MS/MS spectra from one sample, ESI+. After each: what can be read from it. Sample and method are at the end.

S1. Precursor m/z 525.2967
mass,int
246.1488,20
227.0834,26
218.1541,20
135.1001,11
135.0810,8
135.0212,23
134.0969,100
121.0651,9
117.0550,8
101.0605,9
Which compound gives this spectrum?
Fragments with one fitting formula: 135.0810 C9H11O+, 134.0969 C9H12N+, 121.0651 C8H9O+, 117.0550 C5H9O3+, 101.0605 C5H9O2+. No confident formula. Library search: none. RT = 757 s

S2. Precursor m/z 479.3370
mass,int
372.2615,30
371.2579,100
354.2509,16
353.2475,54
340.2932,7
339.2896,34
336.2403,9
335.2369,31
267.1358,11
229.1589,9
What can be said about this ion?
C28H47O6+; most likely C28H46O6 as [M+H]+. No structure assigned. Much of the strong signal is not assigned to this ion. RT = 763 s

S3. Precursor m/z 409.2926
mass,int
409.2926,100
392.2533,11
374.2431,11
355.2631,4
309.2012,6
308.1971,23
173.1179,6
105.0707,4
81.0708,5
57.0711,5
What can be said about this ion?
Precursor loses 3 H2O to 355.2631. Fragments with one fitting formula: 173.1179 C9H17O3+, 105.0707 C8H9+, 81.0708 C6H9+. No confident formula. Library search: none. RT = 760 s

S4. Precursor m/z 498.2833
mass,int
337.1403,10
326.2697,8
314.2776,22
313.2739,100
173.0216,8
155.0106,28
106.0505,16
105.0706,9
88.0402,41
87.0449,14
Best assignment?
Likely the lipid LPS 16:0 (C22H44NO9P, [M+H]+). RT = 756 s.
Fragment ions: 326.2697: C19H36NO3+ (loss of C3H9O6P); 313.2739: C19H37O3+ (loss of C3H8NO6P); 173.0216: C3H10O6P+; 155.0106: C3H8O5P+; 106.0505: C3H8NO3+; 105.0706: C8H9+; 88.0402: C3H6NO2+; 87.0449: C4H7O2+

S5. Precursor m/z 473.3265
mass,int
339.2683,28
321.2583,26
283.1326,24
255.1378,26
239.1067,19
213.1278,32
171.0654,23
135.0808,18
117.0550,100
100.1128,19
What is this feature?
Ion formula probably C29H45O5+. This spectrum alone may not be enough to confirm it. RT = 768 s.
Fragment ions: 339.2683: C24H35O+ (loss of C5H10O4); 321.2583: C24H33+ (loss of C5H12O5); 255.1378: C17H19O2+; 239.1067: C16H15O2+; 213.1278: C15H17O+; 171.0654: C8H11O4+; 135.0808: C9H11O+; 117.0550: C5H9O3+

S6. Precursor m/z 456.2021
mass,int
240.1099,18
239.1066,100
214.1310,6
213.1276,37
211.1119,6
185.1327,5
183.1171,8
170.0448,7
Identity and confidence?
Ion formula probably C25H30NO7+. RT = 762 s.
Fragment ions: 239.1066: C16H15O2+; 213.1276: C15H17O+; 211.1119: C15H15O+; 185.1327: C14H17+; 183.1171: C14H15+; 170.0448: C7H8NO4+

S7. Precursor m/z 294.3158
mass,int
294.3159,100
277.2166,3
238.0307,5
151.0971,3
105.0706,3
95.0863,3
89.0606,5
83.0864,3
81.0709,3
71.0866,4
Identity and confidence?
Fragments with one fitting formula: 95.0863 C7H11+, 89.0606 C4H9O2+, 83.0864 C6H11+, 81.0709 C6H9+. Often a marker: 89.0606 (polyethylene glycol unit); isomers are possible. No confident formula. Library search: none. RT = 757 s

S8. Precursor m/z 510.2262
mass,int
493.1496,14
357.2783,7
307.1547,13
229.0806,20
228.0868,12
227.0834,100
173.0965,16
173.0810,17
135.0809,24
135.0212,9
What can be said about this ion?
Ion formula probably C26H37ClNO7+. RT = 754 s.
Fragment ions: 307.1547: C17H23O5+; 227.0834: C12H16ClO2+; 173.0965: C12H13O+; 173.0810: C8H13O4+; 135.0809: C9H11O+; 135.0212: C5H8ClO2+

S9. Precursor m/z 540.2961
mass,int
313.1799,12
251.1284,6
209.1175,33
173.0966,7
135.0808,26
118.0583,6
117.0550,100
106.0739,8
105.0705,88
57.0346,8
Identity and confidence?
Ion formula probably C31H42NO7+. RT = 766 s.
Fragment ions: 313.1799: C20H25O3+; 251.1284: C14H19O4+; 209.1175: C12H17O3+; 173.0966: C12H13O+; 135.0808: C9H11O+; 117.0550: C5H9O3+; 105.0705: C8H9+; 57.0346: C3H5O+

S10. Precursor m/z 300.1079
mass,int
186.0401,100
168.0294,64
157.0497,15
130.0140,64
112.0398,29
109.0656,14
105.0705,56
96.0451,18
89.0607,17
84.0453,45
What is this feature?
Ion formula probably C13H18NO7+. RT = 767 s.
Fragment ions: 186.0401: C7H8NO5+ (loss of C6H10O2); 168.0294: C7H6NO4+ (loss of C6H12O3); 157.0497: C7H9O4+ (loss of C6H9NO3); 130.0140: C4H4NO4+ (loss of C9H14O3); 112.0398: C5H6NO2+ (loss of C8H12O5); 109.0656: C7H9O+ (loss of C6H9NO6); 105.0705: C8H9+ (loss of C5H9NO7); 96.0451: C5H6NO+; 89.0607: C4H9O2+; 84.0453: C4H6NO+

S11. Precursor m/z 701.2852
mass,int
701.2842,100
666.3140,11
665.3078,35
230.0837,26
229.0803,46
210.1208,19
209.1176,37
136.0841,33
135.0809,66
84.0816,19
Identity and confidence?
Fragments with one fitting formula: 135.0809 C9H11O+, 84.0816 C5H10N+. Often a marker: 84.0816 (lysine or pipecolate immonium); isomers are possible. No confident formula. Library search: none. RT = 763 s

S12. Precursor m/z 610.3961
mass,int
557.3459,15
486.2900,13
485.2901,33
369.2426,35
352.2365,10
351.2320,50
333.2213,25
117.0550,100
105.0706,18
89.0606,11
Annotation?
Fragments with one fitting formula: 117.0550 C5H9O3+, 105.0706 C8H9+, 89.0606 C4H9O2+. No confident formula. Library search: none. RT = 762 s

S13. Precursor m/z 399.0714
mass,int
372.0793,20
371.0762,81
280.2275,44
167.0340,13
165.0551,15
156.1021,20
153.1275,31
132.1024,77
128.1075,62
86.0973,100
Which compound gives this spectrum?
Fragments with one fitting formula: 132.1024 C6H14NO2+, 128.1075 C7H14NO+, 86.0973 C5H12N+. Ranked ion formulas (unconfirmed): C12H19N2O11S+, score 0.30; C20H20BrN2O2+, score 0.08. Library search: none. RT = 756 s

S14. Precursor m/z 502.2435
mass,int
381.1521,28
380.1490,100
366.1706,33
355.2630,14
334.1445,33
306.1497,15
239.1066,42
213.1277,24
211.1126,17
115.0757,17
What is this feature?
Fragments with one fitting formula: 115.0757 C6H11O2+. No confident formula. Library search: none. RT = 766 s

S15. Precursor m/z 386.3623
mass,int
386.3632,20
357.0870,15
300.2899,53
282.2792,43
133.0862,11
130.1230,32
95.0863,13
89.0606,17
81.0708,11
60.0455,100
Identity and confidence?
Likely the lipid Cer 23:0;O2 (C23H47NO3, [M+H]+). RT = 760 s.
Fragment ions: 386.3632: precursor; 300.2899: C18H38NO2+ (loss of C5H10O); 282.2792: C18H36NO+ (loss of C5H12O2); 130.1230: C7H16NO+; 95.0863: C7H11+; 81.0708: C6H9+; 60.0455: C2H6NO+

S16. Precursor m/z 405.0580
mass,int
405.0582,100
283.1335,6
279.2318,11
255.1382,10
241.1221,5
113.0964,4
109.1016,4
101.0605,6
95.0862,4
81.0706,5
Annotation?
Fragments with one fitting formula: 113.0964 C7H13O+, 109.1016 C8H13+, 101.0605 C5H9O2+, 95.0862 C7H11+, 81.0706 C6H9+. No confident formula. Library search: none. RT = 761 s

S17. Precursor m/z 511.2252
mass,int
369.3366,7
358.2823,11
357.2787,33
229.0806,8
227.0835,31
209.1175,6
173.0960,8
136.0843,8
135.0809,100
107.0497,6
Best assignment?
C30H36ClO5+; most likely C30H35ClO5 as [M+H]+. No structure assigned. RT = 766 s.
Fragment ions: 227.0835: C12H16ClO2+; 209.1175: C12H17O3+; 173.0960: C12H13O+; 135.0809: C9H11O+; 107.0497: C7H7O+

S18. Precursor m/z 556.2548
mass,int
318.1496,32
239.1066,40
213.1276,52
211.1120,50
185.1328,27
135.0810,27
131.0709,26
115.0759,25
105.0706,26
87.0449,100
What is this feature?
Ranked ion formulas (unconfirmed): C30H38NO9+, score 0.61. Assuming C30H38NO9+: main product ions: 318.1496 C21H20NO2+, 239.1066 C16H15O2+, 213.1276 C15H17O+, 211.1120 C15H15O+, 185.1328 C14H17+, 135.0810 C9H11O+, 131.0709 C6H11O3+, 115.0759 C6H11O2+, 105.0706 C8H9+, 87.0449 C4H7O2+. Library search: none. RT = 757 s

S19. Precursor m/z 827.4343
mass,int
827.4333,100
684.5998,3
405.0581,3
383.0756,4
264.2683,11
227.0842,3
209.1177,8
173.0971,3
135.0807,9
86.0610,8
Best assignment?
Fragments with one fitting formula: 86.0610 C4H8NO+. No confident formula. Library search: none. RT = 765 s

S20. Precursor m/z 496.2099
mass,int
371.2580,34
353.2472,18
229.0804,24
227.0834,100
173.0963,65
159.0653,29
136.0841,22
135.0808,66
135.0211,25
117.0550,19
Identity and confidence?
Tentatively CC(=O)OCC(COc1ccc(C(C)(C)c2ccc(OCC(O)CCl)cc2)cc1)OC(C)=O or a related isomer (C25H31ClO7, [M+NH4]+). Class: Benzene and substituted derivatives. RT = 764 s.
Structure candidates for C25H31ClO7 [M+NH4]+, most likely first: 39% CC(=O)OCC(COc1ccc(C(C)(C)c2ccc(OCC(O)CCl)cc2)cc1)OC(C)=O; 3% CC(=O)OCC(O)COc1ccc(C(C)(C)c2ccc(OCC(CCl)OC(C)=O)cc2)cc1 (in silico); 58% not listed
Fragment ions: 371.2580: C24H35O3+ (loss of CClNO4); 227.0834: C12H16ClO2+; 173.0963: C12H13O+; 159.0653: C7H11O4+; 135.0808: C9H11O+; 135.0211: C5H8ClO2+; 117.0550: C5H9O3+

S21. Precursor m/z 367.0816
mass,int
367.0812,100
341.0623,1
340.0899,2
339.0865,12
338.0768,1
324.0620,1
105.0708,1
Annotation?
Ion formula probably C20H15O7+. RT = 761 s.
Structure candidates for C20H14O7 [M+H]+, most likely first: 23% 6,8-O-Dimethylversicolorin A, COc1cc(OC)c2c(c1)C(=O)c1cc3c(c(O)c1C2=O)C1C=COC1O3; 6% 6-deoxybikaverin, COC1=CC(=O)c2c(cc3oc4cc(OC)cc(C)c4c(=O)c3c2O)C1=O; 71% not listed
Fragment ions: 367.0812: precursor; 339.0865: C19H15O6+ (loss of CO); 105.0708: C8H9+

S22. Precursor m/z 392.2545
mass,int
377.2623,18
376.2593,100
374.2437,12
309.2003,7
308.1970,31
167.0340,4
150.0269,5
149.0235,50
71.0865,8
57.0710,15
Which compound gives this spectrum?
Ion formula probably C21H34N3O4+. This spectrum alone may not be enough to confirm it. RT = 757 s

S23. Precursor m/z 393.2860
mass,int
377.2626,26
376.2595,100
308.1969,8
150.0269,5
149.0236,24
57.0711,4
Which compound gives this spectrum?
Ion formula probably C21H37N4O3+. RT = 762 s.
Structure candidates for C21H33N3O3 [M+NH4]+, most likely first: 25% CC(C)(C)C(=O)Nc1cc(NC(=O)C(C)(C)C)cc(NC(=O)C(C)(C)C)c1; 75% not listed
Fragment ions: 376.2595: C21H34N3O3+ (loss of NH3); 308.1969: C16H26N3O3+ (loss of C5H11N); 149.0236: C8H5O3+

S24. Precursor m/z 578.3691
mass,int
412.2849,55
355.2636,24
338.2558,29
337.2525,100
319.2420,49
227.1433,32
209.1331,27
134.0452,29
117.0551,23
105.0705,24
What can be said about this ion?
Ion formula probably C32H52NO8+. RT = 763 s.
Fragment ions: 412.2849: C26H38NO3+ (loss of C6H14O5); 355.2636: C24H35O2+; 337.2525: C24H33O+; 227.1433: C16H19O+; 209.1331: C16H17+; 134.0452: C4H8NO4+; 117.0551: C5H9O3+; 105.0705: C8H9+

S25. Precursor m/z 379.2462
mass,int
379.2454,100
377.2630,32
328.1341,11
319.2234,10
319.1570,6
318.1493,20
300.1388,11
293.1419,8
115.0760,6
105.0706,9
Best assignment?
Composition C20H36NaO5+; not identified further. Another ion of the same compound would help confirm this. RT = 764 s

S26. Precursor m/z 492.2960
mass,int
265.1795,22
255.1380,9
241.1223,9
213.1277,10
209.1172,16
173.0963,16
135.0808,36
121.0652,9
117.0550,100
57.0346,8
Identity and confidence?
Fragments with one fitting formula: 135.0808 C9H11O+, 121.0652 C8H9O+, 117.0550 C5H9O3+. No confident formula. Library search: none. RT = 759 s

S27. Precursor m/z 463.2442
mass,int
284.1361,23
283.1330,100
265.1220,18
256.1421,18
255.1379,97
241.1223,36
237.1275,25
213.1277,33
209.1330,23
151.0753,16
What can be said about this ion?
Ion formula probably C24H35N2O7+. RT = 761 s.
Fragment ions: 283.1330: C18H19O3+ (loss of C6H16N2O4); 255.1379: C17H19O2+; 241.1223: C16H17O2+; 237.1275: C17H17O+; 213.1277: C15H17O+; 209.1330: C16H17+; 151.0753: C9H11O2+

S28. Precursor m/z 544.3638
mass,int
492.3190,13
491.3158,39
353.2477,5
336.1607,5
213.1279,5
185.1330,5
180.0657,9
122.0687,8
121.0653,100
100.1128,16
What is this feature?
Ranked ion formulas (unconfirmed): C32H50NO6+, score 0.72. Assuming C32H50NO6+: fragment formulas: 491.3158 C32H43O4+, 353.2477 C24H33O2+, 213.1279 C15H17O+, 185.1330 C14H17+, 180.0657 C9H10NO3+, 121.0653 C8H9O+, 100.1128 C6H14N+. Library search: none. RT = 754 s

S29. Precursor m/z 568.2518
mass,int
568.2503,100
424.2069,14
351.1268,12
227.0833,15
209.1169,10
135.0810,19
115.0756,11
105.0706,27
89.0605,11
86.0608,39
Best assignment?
Fragments with one fitting formula: 135.0810 C9H11O+, 105.0706 C8H9+, 89.0605 C4H9O2+, 86.0608 C4H8NO+. Often a marker: 89.0605 (polyethylene glycol unit); isomers are possible. No confident formula. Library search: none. RT = 767 s

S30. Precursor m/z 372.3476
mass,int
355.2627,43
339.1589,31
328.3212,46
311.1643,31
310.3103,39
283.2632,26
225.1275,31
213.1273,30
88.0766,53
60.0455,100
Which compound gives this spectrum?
Ion formula probably C22H46NO3+. RT = 759 s.
Fragment ions: 328.3212: C20H42NO2+ (loss of C2H4O); 310.3103: C20H40NO+ (loss of C2H6O2); 283.2632: C18H35O2+ (loss of C4H11NO); 88.0766: C4H10NO+; 60.0455: C2H6NO+

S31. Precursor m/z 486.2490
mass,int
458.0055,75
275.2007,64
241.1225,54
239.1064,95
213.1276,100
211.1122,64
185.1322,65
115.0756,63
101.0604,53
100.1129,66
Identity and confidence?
C27H36NO7+; most likely C27H35NO7 as [M+H]+. No structure assigned. A better scan would help confirm this. RT = 758 s.
Fragment ions: 275.2007: C18H27O2+; 241.1225: C16H17O2+; 213.1276: C15H17O+; 211.1122: C15H15O+; 185.1322: C14H17+; 115.0756: C6H11O2+; 101.0604: C5H9O2+; 100.1129: C6H14N+

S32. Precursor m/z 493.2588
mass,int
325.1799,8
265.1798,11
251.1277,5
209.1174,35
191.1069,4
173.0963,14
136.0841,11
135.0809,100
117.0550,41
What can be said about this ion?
C30H37O6+; most likely C30H36O6 as [M+H]+. No structure assigned. RT = 764 s.
Structure candidates for C30H36O6 [M+H]+, most likely first: 18% C=C(C)c1ccc(OCC(O)COc2ccc(C(C)(C)c3ccc(OCC(O)CO)cc3)cc2)cc1 (in silico); 82% not listed
Fragment ions: 325.1799: C21H25O3+ (loss of C9H12O3); 265.1798: C16H25O3+; 251.1277: C14H19O4+; 209.1174: C12H17O3+; 191.1069: C12H15O2+; 173.0963: C12H13O+; 135.0809: C9H11O+; 117.0550: C5H9O3+

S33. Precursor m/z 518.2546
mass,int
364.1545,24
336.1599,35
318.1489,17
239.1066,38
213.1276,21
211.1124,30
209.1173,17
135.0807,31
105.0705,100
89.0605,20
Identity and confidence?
Fragments with one fitting formula: 105.0705 C8H9+, 89.0605 C4H9O2+. Often a marker: 89.0605 (polyethylene glycol unit); isomers are possible. Ranked ion formulas (unconfirmed): C31H36NO6+, score 0.33. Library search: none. RT = 759 s

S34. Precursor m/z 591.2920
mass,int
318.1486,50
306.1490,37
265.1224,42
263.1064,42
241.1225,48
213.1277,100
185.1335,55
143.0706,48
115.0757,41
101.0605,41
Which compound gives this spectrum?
Ion formula probably C30H43N2O10+. Another ion of the same compound would help confirm this. RT = 759 s.
Fragment ions: 318.1486: C21H20NO2+; 306.1490: C20H20NO2+; 265.1224: C18H17O2+; 263.1064: C18H15O2+; 241.1225: C16H17O2+; 213.1277: C15H17O+; 185.1335: C14H17+; 143.0706: C7H11O3+; 115.0757: C6H11O2+; 101.0605: C5H9O2+

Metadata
Organism or sample type: Fusarium fujikuroi
MS platform: Q Exactive
Sample: material: culture extract; medium: low-nitrogen ICI medium (6 mM NH4NO3); treatment: conditioned medium of R. solanacearum ΔrmyA mutant (no ralsolamycin)
Project: Fusarium
Keywords: Co-Culture 10% ICI 100% ICI
